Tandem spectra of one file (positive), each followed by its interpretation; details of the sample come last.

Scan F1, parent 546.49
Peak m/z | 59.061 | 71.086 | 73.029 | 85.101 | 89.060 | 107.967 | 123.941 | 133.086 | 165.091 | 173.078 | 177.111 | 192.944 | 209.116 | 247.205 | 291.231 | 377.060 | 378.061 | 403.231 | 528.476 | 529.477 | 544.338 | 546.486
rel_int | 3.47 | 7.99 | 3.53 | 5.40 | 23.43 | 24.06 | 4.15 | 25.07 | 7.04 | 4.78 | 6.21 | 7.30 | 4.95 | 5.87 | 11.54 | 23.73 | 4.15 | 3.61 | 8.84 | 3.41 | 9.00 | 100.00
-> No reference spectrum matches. No formula scored well. Fragments with one fitting formula: 89.060 C4H9O2+, 85.101 C6H13+, 73.029 C3H5O2+, 71.086 C5H11+, 59.061 C2H7N2+. Possible markers: 89.060 (polyethylene glycol unit). RT = 19.0 min

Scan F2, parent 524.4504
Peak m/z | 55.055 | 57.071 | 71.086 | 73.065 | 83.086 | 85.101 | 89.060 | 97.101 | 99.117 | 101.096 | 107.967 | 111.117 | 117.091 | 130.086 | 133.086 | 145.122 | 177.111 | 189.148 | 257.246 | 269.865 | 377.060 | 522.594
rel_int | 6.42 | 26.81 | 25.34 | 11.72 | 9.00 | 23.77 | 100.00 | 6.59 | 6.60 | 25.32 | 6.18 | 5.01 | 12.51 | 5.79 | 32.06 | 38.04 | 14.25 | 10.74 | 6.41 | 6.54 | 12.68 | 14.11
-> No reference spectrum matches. No formula scored well. Fragments with one fitting formula: 111.117 C8H15+, 101.096 C6H13O+, 99.117 C7H15+, 97.101 C7H13+, 89.060 C4H9O2+, 85.101 C6H13+, 83.086 C6H11+, 73.065 C4H9O+, 71.086 C5H11+, 57.071 C4H9+, 55.055 C4H7+. Possible markers: 89.060 (polyethylene glycol unit). RT = 18.4 min

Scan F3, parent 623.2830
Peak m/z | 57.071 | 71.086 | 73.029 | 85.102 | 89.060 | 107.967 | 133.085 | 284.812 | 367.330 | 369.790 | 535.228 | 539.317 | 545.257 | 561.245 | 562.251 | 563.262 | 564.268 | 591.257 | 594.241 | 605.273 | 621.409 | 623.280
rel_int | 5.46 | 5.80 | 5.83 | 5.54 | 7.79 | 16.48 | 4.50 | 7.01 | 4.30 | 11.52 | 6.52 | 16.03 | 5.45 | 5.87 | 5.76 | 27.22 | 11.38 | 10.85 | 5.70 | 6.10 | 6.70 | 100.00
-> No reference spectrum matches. No formula scored well. Fragments with one fitting formula: 89.060 C4H9O2+, 85.102 C6H13+, 73.029 C3H5O2+, 71.086 C5H11+, 57.071 C4H9+. Possible markers: 89.060 (polyethylene glycol unit). RT = 18.4 min

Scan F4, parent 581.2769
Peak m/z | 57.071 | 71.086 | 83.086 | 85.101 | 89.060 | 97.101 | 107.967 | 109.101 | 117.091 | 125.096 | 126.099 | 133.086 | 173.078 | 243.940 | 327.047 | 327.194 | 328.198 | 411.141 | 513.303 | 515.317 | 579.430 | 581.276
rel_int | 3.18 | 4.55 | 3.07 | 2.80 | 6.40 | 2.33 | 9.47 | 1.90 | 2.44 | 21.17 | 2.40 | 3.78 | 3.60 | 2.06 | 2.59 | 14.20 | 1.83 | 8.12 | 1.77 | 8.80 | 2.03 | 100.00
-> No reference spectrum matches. No formula scored well. Fragments with one fitting formula: 109.101 C8H13+, 97.101 C7H13+, 89.060 C4H9O2+, 85.101 C6H13+, 83.086 C6H11+, 71.086 C5H11+, 57.071 C4H9+. Possible markers: 89.060 (polyethylene glycol unit). RT = 19.0 min

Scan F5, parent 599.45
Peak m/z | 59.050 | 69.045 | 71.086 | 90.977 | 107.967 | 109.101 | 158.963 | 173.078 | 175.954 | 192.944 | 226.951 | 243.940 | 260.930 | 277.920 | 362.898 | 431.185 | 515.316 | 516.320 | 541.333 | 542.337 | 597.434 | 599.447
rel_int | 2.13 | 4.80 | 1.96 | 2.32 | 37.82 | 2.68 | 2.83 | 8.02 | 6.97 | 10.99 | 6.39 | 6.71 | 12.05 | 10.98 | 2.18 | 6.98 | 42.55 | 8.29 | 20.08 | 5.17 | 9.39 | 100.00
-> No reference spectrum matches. No formula scored well. Fragments with one fitting formula: 109.101 C8H13+, 69.045 C3H5N2+, 59.050 C3H7O+. RT = 19.1 min

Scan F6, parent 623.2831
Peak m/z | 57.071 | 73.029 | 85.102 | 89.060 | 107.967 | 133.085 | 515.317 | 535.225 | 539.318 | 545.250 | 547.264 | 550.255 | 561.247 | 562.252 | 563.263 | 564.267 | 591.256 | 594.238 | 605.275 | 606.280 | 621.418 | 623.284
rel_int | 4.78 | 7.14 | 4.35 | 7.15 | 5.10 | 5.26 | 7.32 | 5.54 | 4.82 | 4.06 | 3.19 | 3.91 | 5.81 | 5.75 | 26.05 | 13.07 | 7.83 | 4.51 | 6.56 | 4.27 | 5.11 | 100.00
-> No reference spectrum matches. No formula scored well. Fragments with one fitting formula: 89.060 C4H9O2+, 85.102 C6H13+, 73.029 C3H5O2+, 57.071 C4H9+. Possible markers: 89.060 (polyethylene glycol unit). RT = 18.7 min

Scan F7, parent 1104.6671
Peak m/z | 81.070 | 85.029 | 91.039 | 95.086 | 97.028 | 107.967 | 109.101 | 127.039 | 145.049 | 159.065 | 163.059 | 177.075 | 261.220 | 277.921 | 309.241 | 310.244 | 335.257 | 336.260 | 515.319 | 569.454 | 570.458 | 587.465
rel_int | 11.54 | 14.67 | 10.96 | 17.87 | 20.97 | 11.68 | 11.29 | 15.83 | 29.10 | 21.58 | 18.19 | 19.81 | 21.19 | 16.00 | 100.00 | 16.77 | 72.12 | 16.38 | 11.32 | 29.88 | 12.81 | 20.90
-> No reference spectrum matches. No formula scored well. Fragments with one fitting formula: 109.101 C8H13+, 95.086 C7H11+, 91.039 C3H7O3+, 85.029 C4H5O2+, 81.070 C6H9+. RT = 18.9 min

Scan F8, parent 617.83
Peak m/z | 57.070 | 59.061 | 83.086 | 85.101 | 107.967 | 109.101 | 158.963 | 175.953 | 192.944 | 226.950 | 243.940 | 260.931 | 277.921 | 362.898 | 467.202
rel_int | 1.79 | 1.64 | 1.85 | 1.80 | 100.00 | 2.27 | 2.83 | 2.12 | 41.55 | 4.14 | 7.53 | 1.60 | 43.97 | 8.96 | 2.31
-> Reads as inorganic or metal-containing ion. (p = 0.80). RT = 19.1 min

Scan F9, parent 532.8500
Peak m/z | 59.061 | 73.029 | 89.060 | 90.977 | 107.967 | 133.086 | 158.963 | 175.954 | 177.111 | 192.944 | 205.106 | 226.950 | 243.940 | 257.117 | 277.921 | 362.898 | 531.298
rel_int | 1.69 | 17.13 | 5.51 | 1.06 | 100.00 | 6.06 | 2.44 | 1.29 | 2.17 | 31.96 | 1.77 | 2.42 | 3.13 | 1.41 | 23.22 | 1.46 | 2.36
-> Reads as inorganic or metal-containing ion. (p = 0.80). RT = 18.9 min

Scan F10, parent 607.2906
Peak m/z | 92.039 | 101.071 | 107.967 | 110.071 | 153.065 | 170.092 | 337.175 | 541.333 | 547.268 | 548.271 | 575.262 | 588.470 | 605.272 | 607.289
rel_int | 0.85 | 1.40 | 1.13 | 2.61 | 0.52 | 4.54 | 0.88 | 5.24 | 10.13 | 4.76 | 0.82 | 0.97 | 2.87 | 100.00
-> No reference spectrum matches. No formula scored well. Fragments with one fitting formula: 110.071 C5H8N3+, 101.071 C4H9N2O+. Possible markers: 110.071 (histidine immonium). RT = 18.9 min

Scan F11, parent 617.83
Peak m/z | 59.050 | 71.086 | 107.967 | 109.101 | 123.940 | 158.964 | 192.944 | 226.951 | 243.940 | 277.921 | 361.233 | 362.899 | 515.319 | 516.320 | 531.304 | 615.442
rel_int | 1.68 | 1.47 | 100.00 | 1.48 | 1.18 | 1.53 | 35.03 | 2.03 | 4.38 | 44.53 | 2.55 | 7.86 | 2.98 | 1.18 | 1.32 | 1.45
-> Reads as inorganic or metal-containing ion. (p = 0.80). RT = 18.8 min

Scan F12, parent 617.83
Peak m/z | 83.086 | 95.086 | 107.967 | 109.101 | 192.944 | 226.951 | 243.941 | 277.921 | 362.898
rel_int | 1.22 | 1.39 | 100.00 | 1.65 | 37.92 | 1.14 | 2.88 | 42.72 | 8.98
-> Reads as inorganic or metal-containing ion. (p = 0.80). RT = 18.5 min

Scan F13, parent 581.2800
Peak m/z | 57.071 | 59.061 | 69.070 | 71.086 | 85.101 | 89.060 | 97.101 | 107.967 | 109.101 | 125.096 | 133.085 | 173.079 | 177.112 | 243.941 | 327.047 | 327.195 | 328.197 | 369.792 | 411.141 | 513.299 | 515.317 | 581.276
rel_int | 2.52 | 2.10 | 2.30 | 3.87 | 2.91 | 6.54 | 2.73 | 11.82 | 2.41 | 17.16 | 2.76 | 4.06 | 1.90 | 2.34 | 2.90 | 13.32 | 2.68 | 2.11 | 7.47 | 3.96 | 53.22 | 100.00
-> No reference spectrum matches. No formula scored well. Fragments with one fitting formula: 97.101 C7H13+, 89.060 C4H9O2+, 85.101 C6H13+, 71.086 C5H11+. RT = 18.8 min

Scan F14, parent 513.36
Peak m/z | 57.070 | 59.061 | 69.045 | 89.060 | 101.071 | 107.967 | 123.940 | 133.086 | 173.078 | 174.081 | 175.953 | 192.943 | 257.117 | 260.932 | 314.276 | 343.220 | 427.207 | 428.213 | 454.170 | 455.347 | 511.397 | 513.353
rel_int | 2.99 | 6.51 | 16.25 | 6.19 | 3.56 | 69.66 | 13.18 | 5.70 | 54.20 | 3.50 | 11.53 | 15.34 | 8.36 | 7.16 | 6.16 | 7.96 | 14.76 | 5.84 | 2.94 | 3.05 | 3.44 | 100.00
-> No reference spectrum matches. No formula scored well. Fragments with one fitting formula: 101.071 C4H9N2O+, 89.060 C4H9O2+, 69.045 C3H5N2+, 59.061 C2H7N2+. RT = 19.2 min

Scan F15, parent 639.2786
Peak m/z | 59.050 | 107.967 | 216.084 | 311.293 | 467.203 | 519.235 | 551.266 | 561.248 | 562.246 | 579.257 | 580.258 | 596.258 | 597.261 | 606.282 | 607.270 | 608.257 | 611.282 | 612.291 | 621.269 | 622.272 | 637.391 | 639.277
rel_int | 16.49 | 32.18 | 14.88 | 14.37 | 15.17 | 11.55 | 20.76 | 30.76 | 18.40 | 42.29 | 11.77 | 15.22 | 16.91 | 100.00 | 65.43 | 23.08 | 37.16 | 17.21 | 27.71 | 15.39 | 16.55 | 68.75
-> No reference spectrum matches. No formula scored well. Fragments with one fitting formula: 59.050 C3H7O+. RT = 18.5 min

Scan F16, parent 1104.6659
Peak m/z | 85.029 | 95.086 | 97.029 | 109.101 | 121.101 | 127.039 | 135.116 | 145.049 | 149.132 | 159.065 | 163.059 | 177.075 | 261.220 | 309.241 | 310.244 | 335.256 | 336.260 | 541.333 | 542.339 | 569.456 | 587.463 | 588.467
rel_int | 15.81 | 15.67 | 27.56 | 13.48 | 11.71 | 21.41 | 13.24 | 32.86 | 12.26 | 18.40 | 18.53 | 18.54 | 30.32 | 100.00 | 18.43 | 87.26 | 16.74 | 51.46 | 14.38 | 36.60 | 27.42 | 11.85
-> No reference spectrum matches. No formula scored well. Fragments with one fitting formula: 121.101 C9H13+, 109.101 C8H13+, 97.029 C5H5O2+, 95.086 C7H11+, 85.029 C4H5O2+. RT = 19.1 min

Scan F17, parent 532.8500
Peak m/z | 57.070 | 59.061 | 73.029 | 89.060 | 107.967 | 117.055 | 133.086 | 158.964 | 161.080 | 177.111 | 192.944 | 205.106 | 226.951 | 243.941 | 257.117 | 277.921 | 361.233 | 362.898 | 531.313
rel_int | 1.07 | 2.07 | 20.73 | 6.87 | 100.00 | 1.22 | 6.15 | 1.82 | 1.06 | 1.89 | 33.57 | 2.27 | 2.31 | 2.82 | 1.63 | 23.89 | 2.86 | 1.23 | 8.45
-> Reads as inorganic or metal-containing ion. (p = 0.80). RT = 18.8 min

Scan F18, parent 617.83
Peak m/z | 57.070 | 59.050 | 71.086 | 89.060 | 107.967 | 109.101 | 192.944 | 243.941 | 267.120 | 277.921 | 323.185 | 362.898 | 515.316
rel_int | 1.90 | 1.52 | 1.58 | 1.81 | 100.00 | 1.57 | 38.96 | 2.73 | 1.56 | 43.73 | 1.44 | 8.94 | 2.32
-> Reads as inorganic or metal-containing ion. (p = 0.80). RT = 18.3 min

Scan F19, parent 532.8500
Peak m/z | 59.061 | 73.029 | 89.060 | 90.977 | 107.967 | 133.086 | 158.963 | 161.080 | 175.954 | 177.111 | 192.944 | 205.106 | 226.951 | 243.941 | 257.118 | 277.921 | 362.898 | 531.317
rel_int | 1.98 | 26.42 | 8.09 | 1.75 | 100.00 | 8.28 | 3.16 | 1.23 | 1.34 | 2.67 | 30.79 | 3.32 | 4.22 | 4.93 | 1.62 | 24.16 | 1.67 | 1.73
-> Reads as inorganic or metal-containing ion. (p = 0.80). RT = 19.1 min

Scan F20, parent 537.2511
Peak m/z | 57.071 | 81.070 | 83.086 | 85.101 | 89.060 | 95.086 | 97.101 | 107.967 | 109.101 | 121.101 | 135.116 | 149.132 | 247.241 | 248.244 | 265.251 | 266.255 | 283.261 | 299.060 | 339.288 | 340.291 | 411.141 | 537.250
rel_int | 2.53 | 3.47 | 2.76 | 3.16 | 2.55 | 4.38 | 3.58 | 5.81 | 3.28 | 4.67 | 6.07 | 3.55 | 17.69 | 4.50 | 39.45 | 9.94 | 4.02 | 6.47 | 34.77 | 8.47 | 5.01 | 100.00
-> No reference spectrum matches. No formula scored well. Fragments with one fitting formula: 149.132 C11H17+, 121.101 C9H13+, 109.101 C8H13+, 97.101 C7H13+, 95.086 C7H11+, 89.060 C4H9O2+, 85.101 C6H13+, 83.086 C6H11+, 81.070 C6H9+, 57.071 C4H9+. RT = 18.9 min

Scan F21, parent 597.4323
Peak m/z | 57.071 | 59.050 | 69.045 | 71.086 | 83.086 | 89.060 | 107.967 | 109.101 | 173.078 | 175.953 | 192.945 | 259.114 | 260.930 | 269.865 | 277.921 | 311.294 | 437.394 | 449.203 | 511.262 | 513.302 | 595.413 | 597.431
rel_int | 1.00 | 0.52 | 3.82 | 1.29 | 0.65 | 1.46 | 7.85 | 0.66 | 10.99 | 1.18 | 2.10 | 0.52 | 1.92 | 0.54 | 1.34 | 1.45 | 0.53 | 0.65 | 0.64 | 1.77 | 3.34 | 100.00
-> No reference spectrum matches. No formula scored well. Fragments with one fitting formula: 109.101 C8H13+, 89.060 C4H9O2+, 83.086 C6H11+, 71.086 C5H11+, 69.045 C3H5N2+, 57.071 C4H9+. RT = 18.4 min

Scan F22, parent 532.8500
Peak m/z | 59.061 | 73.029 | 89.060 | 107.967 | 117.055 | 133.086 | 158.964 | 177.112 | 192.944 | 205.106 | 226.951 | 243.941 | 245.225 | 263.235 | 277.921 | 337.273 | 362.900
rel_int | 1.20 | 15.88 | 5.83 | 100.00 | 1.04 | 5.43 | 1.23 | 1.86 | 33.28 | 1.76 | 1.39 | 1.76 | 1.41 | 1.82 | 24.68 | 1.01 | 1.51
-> Reads as inorganic or metal-containing ion. (p = 0.80). RT = 18.4 min

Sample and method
Sample origin: Nostoc punctiforme
Mass spectrometer: Q Exactive
Preparation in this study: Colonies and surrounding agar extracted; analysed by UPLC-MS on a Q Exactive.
Genotype: wild type
Extract: colony and surrounding agar
Strain: ATCC 29133 (PCC 73102)
Title: Nostoc punctiforme ATCC 29133
